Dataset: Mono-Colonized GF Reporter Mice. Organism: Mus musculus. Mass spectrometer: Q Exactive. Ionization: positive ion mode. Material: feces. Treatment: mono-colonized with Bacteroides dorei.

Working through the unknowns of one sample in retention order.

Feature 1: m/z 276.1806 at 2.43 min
above 50% of base peak: 97.0649 [C6H9O+],115.0756 [C6H11O2+],123.0807 | 20-50%: 125.0601 [C7H9O2+],139.0758 [C8H11O2+] | 5-20%: 69.0703 [C5H9+],95.0857 [C7H11+],99.0442 [C5H7O2+],101.0599 [C5H9O2+],109.0650 [C7H9O+],111.0443 [C6H7O2+],111.0807 [C7H11O+],113.0599 [C6H9O2+],137.0965 [C9H13O+],143.0706 [C7H11O3+],153.0914,155.1069 [C9H15O2+],165.0913 [C10H13O2+],169.0863,181.1226 [C11H17O2+ (C2H9NO3 lost)],183.1018 [C10H15O3+ (C3H11NO2 lost)],241.1071
Annotation: Ion C13H26NO5+, likely [M+NH4]+ of C13H22O5; structure open. Confidence 0.86.

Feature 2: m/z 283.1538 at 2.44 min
above 50% of base peak: 123.0807,209.0789 | 20-50%: 97.0649 [C6H9O+],210.0433,283.1520 [precursor] | 5-20%: 70.0655,89.0598 [C4H9O2+],93.0700 [C7H9+],95.0857 [C7H11+],99.0442 [C5H7O2+],101.0598 [C5H9O2+],109.0651 [C7H9O+],115.0757 [C6H11O2+],123.0419,124.0843,125.0214,139.0758 [C8H11O2+],141.0914 [C8H13O2+],161.0961 [C11H13O+],167.0707 [C9H11O3+],193.0865 [C11H13O3+ (C4H10O2 lost)],210.0825
Annotation: Composition C15H23O5+; not identified further. This scan alone may not settle the call. Confidence 0.94.

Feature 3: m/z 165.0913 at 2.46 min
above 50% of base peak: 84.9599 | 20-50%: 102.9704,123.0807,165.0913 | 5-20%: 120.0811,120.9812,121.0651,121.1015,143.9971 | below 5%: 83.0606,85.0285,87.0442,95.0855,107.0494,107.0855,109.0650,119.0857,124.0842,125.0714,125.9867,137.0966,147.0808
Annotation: Composition C10H13O2+; not identified further. Some main peaks are unassigned, so the spectrum may be mixed.
